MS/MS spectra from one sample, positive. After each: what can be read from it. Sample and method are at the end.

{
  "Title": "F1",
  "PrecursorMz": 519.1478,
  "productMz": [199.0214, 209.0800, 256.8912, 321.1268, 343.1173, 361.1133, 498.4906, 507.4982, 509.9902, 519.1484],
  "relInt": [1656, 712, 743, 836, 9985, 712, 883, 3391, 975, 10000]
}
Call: Likely formula C23H28O12 ([M+Na]+, ion C23H28NaO12+). Retention 201 s.
Possible structures for C23H28O12 [M+Na]+ (probability): mycophenolic acid acyl glucuronide, COc1c(C)c2c(c(O)c1CC=C(C)CCC(=O)OC1OC(C(=O)O)C(O)C(O)C1O)C(=O)OC2 25%; mycophenolic acid glucuronide, COc1c(C)c2c(c(OC3OC(C(=O)O)C(O)C(O)C3O)c1CC=C(C)CCC(=O)O)C(=O)OC2 13%; other 62%

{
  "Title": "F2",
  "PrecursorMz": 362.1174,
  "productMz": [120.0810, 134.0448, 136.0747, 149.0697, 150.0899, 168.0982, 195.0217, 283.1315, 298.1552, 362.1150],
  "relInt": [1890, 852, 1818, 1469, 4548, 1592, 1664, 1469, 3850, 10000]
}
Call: Main product ions: 298.1552 C17H20N3O2+, 136.0747 C8H10NO+, 120.0810 C8H10N+. Ion formula C17H20N3O4S+; adduct and structure open. Likely class: Benzimidazoles. Retention 202 s.

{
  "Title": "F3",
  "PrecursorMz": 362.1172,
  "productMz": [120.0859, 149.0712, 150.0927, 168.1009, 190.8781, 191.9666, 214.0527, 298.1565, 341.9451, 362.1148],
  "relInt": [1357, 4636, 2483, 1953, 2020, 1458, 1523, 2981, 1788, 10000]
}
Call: Assigned ions: 214.0527 C9H12NO3S+, 168.1009 C9H14NO2+, 149.0712 C8H9N2O+. [M+H]+ of C17H19N3O4S; best candidate, uncertain: Omeprazole sulfone, COc1ccc2nc(S(=O)(=O)Cc3ncc(C)c(OC)c3C)[nH]c2c1. Retention 204 s.

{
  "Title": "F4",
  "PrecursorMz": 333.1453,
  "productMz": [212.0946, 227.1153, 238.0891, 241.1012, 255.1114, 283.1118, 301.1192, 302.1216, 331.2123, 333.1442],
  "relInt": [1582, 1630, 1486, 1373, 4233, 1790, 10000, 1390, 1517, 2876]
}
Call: Losses from the precursor: CH4O to 301.1192. Ion formula C17H21N2O5+; adduct and structure open. This scan alone may not settle the call. Retention 204 s.

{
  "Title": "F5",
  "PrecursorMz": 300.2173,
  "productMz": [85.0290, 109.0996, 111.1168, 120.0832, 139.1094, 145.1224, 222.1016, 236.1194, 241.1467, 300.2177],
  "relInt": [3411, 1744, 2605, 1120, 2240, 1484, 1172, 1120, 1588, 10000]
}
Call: Best ion formula, uncertain: C16H30NO4+. Retention 209 s.

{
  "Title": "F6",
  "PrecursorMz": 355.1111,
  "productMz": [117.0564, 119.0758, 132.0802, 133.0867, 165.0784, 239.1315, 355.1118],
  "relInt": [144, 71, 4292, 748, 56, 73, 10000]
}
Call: Best ion formula, uncertain: C19H19N2O3S+. This scan alone may not settle the call. Retention 211 s.
Possible structures (probability): Hydroxypioglitazone, CC(O)c1ccc(CCOc2ccc(CC3SC(=O)NC3=O)cc2)nc1 as [M+H-H2O]+ 30%; Cc1cc(=O)[nH]c2ccc(S(=O)(=O)N3CCCc4ccccc43)cc12 as [M+H]+ 10%; other 60%

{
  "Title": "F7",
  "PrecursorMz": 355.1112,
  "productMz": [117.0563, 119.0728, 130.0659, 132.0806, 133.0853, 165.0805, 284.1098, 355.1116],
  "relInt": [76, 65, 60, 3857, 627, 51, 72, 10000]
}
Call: Best ion formula, uncertain: C19H19N2O3S+. This scan alone may not settle the call. Retention 213 s.
Possible structures (probability): Hydroxypioglitazone, CC(O)c1ccc(CCOc2ccc(CC3SC(=O)NC3=O)cc2)nc1 as [M+H-H2O]+ 30%; Cc1cc(=O)[nH]c2ccc(S(=O)(=O)N3CCCc4ccccc43)cc12 as [M+H]+ 10%; other 60%

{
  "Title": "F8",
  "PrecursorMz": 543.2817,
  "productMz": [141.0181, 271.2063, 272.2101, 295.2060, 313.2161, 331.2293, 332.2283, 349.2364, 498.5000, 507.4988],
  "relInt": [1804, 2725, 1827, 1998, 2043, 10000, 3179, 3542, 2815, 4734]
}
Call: Best ion formula, uncertain: C27H43O11+. Retention 214 s.

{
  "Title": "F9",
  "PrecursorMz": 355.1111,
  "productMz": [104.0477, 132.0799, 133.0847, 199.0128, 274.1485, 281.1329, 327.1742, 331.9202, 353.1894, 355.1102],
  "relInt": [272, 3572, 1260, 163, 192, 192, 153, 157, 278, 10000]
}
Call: Best ion formula, uncertain: C19H19N2O3S+. Retention 214 s.
Possible structures (probability): Hydroxypioglitazone, CC(O)c1ccc(CCOc2ccc(CC3SC(=O)NC3=O)cc2)nc1 as [M+H-H2O]+ 30%; Cc1cc(=O)[nH]c2ccc(S(=O)(=O)N3CCCc4ccccc43)cc12 as [M+H]+ 13%; CCc1ccc(C=COc2ccc(CC3SC(=O)NC3=O)cc2)nc1 as [M+H]+ (in silico) 3%; other 54%

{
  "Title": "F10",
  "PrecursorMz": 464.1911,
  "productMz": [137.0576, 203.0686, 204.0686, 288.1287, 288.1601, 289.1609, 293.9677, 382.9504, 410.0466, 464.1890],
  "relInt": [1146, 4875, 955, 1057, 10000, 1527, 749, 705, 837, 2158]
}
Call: Best ion formula, uncertain: C23H30NO9+. Retention 215 s.

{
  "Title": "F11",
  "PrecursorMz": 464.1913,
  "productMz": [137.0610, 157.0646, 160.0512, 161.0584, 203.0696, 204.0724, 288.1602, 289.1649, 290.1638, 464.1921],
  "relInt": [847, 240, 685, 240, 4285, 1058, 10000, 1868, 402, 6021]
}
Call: Ion formula C23H30NO9+; adduct and structure open. Retention 216 s.

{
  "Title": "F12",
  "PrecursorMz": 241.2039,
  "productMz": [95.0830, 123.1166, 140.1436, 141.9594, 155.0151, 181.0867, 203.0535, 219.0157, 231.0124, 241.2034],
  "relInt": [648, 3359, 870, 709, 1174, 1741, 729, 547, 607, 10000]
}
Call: By mass alone: 140.1436 C9H18N+. Retention 216 s.

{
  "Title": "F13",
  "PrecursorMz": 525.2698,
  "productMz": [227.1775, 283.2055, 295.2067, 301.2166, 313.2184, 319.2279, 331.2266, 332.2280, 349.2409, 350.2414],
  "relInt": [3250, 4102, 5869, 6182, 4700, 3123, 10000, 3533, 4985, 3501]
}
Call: Peaks explained: 331.2266 C21H31O3+, 301.2166 C20H29O2+, 283.2055 C20H27O+. Best ion formula, uncertain: C27H41O10+. Retention 220 s.

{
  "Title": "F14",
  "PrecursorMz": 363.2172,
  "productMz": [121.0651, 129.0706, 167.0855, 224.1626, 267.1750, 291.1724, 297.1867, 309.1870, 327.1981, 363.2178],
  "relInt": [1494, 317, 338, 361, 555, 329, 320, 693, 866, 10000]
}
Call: Likely formula C21H30O5 ([M+H]+, ion C21H31O5+). Retention 223 s.

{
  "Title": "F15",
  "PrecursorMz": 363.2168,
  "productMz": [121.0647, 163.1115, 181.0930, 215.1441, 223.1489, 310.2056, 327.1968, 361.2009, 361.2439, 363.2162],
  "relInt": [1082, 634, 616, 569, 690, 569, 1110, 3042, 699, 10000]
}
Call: Best ion formula, uncertain: C21H31O5+. Retention 224 s.

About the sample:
Species: Homo sapiens
Mass spectrometer: maXis 4G
Preparation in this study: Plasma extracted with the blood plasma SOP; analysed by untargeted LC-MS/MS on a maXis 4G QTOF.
Material: blood plasma
Clinical group: liver cirrhosis
Project: Nobel twin study blood plasma
